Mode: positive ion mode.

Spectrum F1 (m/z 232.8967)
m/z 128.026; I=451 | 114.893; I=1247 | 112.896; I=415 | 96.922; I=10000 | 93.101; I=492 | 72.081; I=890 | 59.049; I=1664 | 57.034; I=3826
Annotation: Reads as inorganic or metal-containing ion. tR 39 s. Energy setting: 35.

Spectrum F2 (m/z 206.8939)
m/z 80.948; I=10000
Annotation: Probably not a sample metabolite as such: salt cluster ion, CHO2Cl2Na4+. tR 40 s. Energy setting: 35.

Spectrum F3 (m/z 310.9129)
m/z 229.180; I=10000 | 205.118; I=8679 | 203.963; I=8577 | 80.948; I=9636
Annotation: Reads as inorganic or metal-containing ion. A better scan would help confirm this. tR 39 s. Energy setting: 35.

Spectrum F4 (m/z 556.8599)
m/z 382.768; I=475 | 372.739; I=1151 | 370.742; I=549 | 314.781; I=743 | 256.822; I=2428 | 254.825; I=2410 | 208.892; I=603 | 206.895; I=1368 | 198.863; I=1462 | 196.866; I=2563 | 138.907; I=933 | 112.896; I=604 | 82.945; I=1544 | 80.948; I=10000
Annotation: Reads as inorganic or metal-containing ion. The spectrum may be mixed. tR 39 s. Energy setting: 35.

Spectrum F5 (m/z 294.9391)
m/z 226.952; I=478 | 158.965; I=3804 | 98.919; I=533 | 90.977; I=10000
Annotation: Reads as inorganic or metal-containing ion. tR 37 s. Energy setting: 35.

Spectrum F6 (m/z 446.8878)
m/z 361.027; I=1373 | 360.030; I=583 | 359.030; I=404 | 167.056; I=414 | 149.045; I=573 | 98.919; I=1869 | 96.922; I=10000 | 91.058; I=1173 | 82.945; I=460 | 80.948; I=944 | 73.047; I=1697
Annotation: Reads as inorganic or metal-containing ion. A better scan would help confirm this. The spectrum may be mixed. tR 39 s. Energy setting: 35.

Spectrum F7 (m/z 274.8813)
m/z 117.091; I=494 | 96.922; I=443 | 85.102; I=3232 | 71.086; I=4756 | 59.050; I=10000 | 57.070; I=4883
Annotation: Low-mass fragments fit 71.086 C5H11+, 59.050 C3H7O+, 57.070 C4H9+. tR 41 s. Energy setting: 35.

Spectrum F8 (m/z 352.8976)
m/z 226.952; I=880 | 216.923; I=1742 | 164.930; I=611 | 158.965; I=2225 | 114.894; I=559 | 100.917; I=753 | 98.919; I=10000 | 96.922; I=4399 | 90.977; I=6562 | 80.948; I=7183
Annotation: Reads as inorganic or metal-containing ion. tR 39 s. Energy setting: 35.

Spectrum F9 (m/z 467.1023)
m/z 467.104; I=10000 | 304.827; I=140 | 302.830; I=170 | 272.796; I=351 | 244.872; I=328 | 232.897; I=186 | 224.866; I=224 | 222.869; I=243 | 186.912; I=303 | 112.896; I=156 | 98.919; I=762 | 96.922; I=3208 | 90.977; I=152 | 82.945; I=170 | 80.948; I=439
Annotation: Reads as inorganic or metal-containing ion. tR 38 s. Energy setting: 35.

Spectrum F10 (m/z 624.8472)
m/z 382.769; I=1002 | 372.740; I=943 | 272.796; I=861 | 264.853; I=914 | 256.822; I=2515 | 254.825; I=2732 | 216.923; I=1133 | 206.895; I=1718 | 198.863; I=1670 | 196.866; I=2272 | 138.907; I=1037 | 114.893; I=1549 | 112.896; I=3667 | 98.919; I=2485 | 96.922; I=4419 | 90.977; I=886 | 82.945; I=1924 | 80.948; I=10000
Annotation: Reads as inorganic or metal-containing ion. The spectrum may be mixed. tR 38 s. Energy setting: 35.

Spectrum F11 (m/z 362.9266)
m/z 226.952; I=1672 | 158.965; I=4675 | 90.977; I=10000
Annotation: Reads as inorganic or metal-containing ion. tR 37 s. Energy setting: 35.

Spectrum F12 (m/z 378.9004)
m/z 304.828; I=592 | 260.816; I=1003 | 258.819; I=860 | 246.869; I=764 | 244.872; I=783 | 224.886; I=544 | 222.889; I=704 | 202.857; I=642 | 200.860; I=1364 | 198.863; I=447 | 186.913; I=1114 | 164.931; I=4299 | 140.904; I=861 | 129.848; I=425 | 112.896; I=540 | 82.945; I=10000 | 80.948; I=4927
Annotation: Reads as inorganic or metal-containing ion. tR 39 s. Energy setting: 35.

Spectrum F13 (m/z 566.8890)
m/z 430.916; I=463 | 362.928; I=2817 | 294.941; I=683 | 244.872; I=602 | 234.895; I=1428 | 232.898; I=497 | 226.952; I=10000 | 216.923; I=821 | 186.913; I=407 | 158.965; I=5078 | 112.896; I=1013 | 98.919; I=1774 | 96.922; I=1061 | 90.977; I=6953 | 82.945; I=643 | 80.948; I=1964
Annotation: Reads as inorganic or metal-containing ion. tR 37 s. Energy setting: 35.

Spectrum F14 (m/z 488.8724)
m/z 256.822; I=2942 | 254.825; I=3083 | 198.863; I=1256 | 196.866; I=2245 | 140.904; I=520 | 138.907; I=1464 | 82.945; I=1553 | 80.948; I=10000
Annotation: Reads as inorganic or metal-containing ion. tR 39 s. Energy setting: 35.

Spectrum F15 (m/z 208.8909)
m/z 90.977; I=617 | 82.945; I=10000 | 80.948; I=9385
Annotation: Reads as inorganic or metal-containing ion. tR 41 s. Energy setting: 35.

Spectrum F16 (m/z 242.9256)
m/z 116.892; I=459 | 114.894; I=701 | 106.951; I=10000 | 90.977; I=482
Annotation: Reads as inorganic or metal-containing ion. tR 38 s. Energy setting: 35.

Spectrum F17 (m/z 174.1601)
m/z 174.161; I=1892 <precursor> | 157.134; I=820 <C8H17N2O+ loss of NH3> | 156.150; I=642 <C8H18N3+ loss of H2O> | 100.076; I=10000 <C5H10NO+ loss of C3H10N2> | 72.045; I=569 <C3H6NO+> | 58.066; I=984 <C3H8N+>
Annotation: Tentatively N-[3-(3-aminopropylamino)propyl]acetamide, CC(=O)NCCCNCCCN (C8H19N3O, [M+H]+). tR 40 s. Energy setting: 35.
Candidates for C8H19N3O [M+H]+, with the chance of each: N-[3-(3-aminopropylamino)propyl]acetamide, CC(=O)NCCCNCCCN, p=0.65; none of these, p=0.35

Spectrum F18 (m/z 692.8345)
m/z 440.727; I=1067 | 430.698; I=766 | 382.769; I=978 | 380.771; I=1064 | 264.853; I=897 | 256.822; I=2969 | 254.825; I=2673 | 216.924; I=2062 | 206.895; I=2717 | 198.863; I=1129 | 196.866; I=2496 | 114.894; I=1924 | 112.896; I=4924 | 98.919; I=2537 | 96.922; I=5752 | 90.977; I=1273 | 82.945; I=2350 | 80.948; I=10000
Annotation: Reads as inorganic or metal-containing ion. The spectrum may be mixed. tR 38 s. Energy setting: 35.

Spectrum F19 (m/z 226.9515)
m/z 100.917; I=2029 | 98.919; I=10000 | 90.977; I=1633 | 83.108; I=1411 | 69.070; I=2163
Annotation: Reads as inorganic or metal-containing ion. tR 40 s. Energy setting: 35.

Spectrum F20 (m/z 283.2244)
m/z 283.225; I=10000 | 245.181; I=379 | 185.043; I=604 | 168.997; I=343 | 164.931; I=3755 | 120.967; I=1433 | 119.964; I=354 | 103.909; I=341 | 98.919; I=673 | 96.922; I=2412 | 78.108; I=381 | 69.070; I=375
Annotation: Composition C15H32NaO3+; not identified further. Another ion of the same compound would help confirm this. tR 40 s. Energy setting: 35.

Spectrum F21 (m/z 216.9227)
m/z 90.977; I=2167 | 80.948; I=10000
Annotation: Probably not a sample metabolite as such: salt cluster ion, C2O2ClF3Na3+. tR 38 s. Energy setting: 35.

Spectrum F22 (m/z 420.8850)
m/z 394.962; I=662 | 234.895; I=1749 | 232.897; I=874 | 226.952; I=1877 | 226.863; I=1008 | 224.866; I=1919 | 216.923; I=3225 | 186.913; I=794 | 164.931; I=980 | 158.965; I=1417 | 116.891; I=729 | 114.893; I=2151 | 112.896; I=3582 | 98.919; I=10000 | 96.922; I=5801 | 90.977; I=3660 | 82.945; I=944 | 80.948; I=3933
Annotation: Reads as inorganic or metal-containing ion. tR 39 s. Energy setting: 35.

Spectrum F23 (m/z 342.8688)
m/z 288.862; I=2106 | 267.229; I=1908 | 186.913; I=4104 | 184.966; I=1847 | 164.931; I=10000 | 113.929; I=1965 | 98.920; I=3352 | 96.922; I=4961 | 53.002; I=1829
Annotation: Reads as inorganic or metal-containing ion. tR 41 s. Energy setting: 35.

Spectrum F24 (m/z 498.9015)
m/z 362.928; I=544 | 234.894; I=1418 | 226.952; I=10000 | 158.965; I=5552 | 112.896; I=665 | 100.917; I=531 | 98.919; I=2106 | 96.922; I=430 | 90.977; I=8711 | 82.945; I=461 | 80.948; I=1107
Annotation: Probably not a sample metabolite as such: salt cluster ion, C7H3O10F6Na6+. tR 37 s. Energy setting: 35.

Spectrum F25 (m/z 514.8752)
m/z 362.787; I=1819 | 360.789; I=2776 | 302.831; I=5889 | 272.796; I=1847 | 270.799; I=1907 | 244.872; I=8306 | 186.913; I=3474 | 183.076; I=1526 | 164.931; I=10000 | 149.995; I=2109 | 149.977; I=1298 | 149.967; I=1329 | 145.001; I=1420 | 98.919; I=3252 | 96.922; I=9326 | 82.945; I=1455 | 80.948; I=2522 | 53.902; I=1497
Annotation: Reads as inorganic or metal-containing ion. The spectrum may be mixed. tR 40 s. Energy setting: 35.

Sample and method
Organism or sample type: Vibrio cholerae
Acquired on: Thermo Fusion Orbitrap
Study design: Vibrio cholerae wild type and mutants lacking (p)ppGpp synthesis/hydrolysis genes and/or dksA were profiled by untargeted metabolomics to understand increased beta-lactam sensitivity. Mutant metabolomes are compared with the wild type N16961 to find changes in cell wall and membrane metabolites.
Material: bacterial cells
Strain: N16961 background
Method: rp pos
Sample: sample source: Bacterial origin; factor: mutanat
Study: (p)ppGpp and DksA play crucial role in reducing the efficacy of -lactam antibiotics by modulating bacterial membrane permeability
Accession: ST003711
